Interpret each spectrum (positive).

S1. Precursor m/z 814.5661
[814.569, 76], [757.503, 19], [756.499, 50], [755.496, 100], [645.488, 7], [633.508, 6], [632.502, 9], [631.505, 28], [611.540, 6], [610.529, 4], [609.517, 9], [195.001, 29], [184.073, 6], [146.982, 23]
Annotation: Probably PC O-38:6, C46H82NO7P, as [M+Na]+. Estimated probability 0.76. Retention 780 s.
Peak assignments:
- 195.001 C3H9NaO6P+
- 755.496 C43H73NaO7P+ (loss of C3H9N)
- 814.569 precursor

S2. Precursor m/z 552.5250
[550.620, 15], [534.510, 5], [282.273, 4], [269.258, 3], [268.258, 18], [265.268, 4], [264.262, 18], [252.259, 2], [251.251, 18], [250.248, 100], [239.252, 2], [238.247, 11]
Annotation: Tentative composition C35H70NO3+. This scan alone may not settle the call. Much of the strong signal is not assigned to this ion. Retention 704 s.

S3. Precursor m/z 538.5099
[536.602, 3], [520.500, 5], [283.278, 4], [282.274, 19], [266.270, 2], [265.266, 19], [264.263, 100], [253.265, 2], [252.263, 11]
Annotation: Tentative composition C34H68NO3+. This scan alone may not settle the call. Much of the strong signal is not assigned to this ion. Retention 679 s.

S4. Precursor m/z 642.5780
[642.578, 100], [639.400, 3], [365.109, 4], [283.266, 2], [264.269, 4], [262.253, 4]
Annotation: The ion is C40H77NNaO3+. This ion alone may not settle the call. Retention 783 s.

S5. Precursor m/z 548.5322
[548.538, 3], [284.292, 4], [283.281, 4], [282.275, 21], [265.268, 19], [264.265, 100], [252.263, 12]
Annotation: A weak lead: Cer 36:1;O2, C36H71NO3, [M+H-H2O]+. Estimated probability 0.55. Retention 729 s.
Peak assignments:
- 264.265 C18H34N+
- 282.275 C18H36NO+
- 548.538 precursor

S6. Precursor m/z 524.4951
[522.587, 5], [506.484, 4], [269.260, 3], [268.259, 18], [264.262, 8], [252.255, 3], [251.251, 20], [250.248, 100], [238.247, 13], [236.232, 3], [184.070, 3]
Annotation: Tentative composition C33H66NO3+. This scan alone may not settle the call. Much of the strong signal is not assigned to this ion. Retention 664 s.

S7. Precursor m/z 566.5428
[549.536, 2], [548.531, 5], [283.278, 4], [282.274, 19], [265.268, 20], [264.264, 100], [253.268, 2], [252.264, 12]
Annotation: A weak lead: Cer 36:1;O2, C36H71NO3, [M+H]+. Estimated probability 0.67. Retention 729 s.
Peak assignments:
- 264.264 C18H34N+
- 282.274 C18H36NO+
- 548.531 C36H70NO2+ (loss of H2O)

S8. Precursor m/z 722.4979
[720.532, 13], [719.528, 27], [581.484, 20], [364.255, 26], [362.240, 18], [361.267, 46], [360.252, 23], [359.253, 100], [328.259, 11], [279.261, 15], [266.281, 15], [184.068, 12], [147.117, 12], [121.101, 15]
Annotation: Mass differences fit C2H8NO4P to 581.484. No confident formula. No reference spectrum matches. Retention 673 s.

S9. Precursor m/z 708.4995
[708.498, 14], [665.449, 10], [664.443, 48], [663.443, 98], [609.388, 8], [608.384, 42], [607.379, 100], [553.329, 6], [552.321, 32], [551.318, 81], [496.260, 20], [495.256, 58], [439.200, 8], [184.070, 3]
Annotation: Mass differences fit C2H7N to 663.443. Candidate ion formulas, none certain: C40H70NO9+, score 0.38. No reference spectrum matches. Retention 707 s.

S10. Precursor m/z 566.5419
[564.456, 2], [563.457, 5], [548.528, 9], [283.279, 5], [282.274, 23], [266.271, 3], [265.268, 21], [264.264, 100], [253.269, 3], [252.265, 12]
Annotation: Tentative composition C36H72NO3+. This scan alone may not settle the call. Much of the strong signal is not assigned to this ion. Retention 721 s.

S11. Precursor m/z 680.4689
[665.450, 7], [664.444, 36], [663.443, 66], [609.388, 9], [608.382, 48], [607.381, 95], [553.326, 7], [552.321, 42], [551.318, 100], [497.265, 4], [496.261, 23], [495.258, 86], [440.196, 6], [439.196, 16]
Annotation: Tentative composition C42H67NO4P+. Estimated probability 0.63. Retention 708 s.
Peak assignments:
- 439.196 C26H32O4P+
- 440.196 C25H31NO4P+
- 495.258 C30H40O4P+ (loss of C12H27N)
- 608.382 C37H55NO4P+ (loss of C5H12)
- 663.443 C42H64O4P+ (loss of NH3)
- 664.444 C41H63NO4P+ (loss of CH4)

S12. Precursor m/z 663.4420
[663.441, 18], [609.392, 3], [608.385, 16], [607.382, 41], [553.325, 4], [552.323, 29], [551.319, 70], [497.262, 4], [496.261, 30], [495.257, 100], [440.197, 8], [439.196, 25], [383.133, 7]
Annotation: Tentative composition C42H64O4P+. This scan alone may not settle the call. Much of the strong signal is not assigned to this ion. Retention 710 s.

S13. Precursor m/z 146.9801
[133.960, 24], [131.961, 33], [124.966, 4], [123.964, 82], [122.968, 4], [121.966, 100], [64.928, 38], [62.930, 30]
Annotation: Likely inorganic or metal-containing ion. Estimated probability 0.80. Retention 787 s.

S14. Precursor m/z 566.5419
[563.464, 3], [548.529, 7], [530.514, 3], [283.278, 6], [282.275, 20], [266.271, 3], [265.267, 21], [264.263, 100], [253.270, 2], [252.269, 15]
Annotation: Tentative composition C36H72NO3+. This scan alone may not settle the call. Much of the strong signal is not assigned to this ion. Retention 723 s.

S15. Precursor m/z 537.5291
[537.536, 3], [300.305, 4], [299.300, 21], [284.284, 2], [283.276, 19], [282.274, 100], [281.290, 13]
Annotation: Tentative composition C34H69N2O2+. This scan alone may not settle the call. Much of the strong signal is not assigned to this ion. Retention 719 s.

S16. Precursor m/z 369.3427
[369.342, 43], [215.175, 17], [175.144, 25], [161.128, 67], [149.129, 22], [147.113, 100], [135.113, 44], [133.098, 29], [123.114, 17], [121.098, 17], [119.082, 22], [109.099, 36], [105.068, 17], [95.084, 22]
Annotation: Candidate ion formulas, none certain: C22H45N2O2+, score 0.14. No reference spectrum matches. Retention 662 s.

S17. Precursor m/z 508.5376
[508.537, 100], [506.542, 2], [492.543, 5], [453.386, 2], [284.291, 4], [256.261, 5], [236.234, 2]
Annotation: Likely formula C34H69NO ([M+H]+, ion C34H70NO+). This scan alone may not settle the call. Estimated probability 0.71. Retention 718 s.
Peak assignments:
- 236.234 C16H30N+
- 256.261 C16H34NO+
- 284.291 C18H38NO+
- 508.537 precursor
Ranked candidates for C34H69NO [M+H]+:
- 0.33 N-octadecylhexadecanamide, CCCCCCCCCCCCCCCCCCNC(=O)CCCCCCCCCCCCCCC
- 0.04 N-hexadecyloctadecanamide, CCCCCCCCCCCCCCCCCC(=O)NCCCCCCCCCCCCCCCC
- 0.63 other

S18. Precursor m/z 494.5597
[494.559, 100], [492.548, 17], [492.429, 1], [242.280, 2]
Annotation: Tentative composition C34H72N+. This scan alone may not settle the call. Retention 745 s.

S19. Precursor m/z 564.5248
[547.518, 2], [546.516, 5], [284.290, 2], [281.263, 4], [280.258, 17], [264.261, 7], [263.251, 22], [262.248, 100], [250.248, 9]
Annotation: Tentative composition C36H70NO3+. This scan alone may not settle the call. Much of the strong signal is not assigned to this ion. Retention 689 s.

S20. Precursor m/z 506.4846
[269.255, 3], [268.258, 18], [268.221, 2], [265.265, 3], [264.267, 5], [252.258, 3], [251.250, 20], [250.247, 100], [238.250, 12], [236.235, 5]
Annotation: Tentative composition C33H64NO2+. This scan alone may not settle the call. Much of the strong signal is not assigned to this ion. Retention 665 s.

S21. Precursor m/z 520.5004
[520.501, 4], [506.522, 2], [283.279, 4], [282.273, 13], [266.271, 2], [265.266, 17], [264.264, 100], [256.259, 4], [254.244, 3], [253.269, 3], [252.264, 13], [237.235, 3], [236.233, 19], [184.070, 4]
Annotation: Tentative composition C34H66NO2+. This ion alone may not settle the call. Much of the strong signal is not assigned to this ion. Retention 683 s.

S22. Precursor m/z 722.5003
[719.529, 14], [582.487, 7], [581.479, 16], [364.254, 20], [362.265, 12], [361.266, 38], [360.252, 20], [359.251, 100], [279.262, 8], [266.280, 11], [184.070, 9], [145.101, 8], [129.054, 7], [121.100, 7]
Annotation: Tentative composition C41H73NO7P+. This scan alone may not settle the call. Estimated probability 0.63. Retention 678 s.
Peak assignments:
- 121.100 C9H13+
- 129.054 C6H9O3+
- 145.101 C11H13+
- 266.280 C18H36N+
- 362.265 C22H36NO3+

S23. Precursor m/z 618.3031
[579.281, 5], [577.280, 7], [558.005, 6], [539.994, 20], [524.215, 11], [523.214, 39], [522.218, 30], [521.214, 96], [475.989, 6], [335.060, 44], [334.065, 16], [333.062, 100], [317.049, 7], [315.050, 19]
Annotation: Candidate ion formulas, none certain: C36H44NO8+, score 0.09. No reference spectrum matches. Retention 676 s.

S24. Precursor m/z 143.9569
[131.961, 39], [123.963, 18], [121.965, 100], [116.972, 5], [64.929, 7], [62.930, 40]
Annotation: Likely inorganic or metal-containing ion. Estimated probability 0.80. Retention 739 s.

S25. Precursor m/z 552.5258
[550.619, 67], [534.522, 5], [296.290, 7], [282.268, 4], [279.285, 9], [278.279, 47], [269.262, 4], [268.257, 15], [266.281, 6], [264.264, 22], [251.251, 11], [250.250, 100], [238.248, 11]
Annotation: Tentative composition C35H70NO3+. This scan alone may not settle the call. Much of the strong signal is not assigned to this ion. Retention 700 s.

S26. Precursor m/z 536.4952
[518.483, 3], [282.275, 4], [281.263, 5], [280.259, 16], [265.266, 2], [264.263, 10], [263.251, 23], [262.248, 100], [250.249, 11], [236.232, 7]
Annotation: Tentative composition C34H66NO3+. This ion alone may not settle the call. Much of the strong signal is not assigned to this ion. Retention 654 s.

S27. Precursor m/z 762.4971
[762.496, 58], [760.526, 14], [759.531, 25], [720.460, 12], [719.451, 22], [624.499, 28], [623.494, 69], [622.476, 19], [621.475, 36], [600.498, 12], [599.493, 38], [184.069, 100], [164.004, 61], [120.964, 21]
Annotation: Tentative composition C41H74NNaO8P+. Estimated probability 0.64. Retention 656 s.
Peak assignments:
- 719.451 C39H69NaO8P+ (loss of C2H5N)
- 720.460 C38H68NNaO8P+ (loss of C3H6)
- 762.496 precursor

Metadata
Source given for the study: food metagenome
MS platform: maXis
Method: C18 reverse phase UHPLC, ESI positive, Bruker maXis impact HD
Extract: ethanol-water (19:1)
Material: Beef_shortribs_cooked_NS_as_to_fat_eaten
Setting: solid material, frozen
Project: GFOP - Food - Beverage - Data set 1
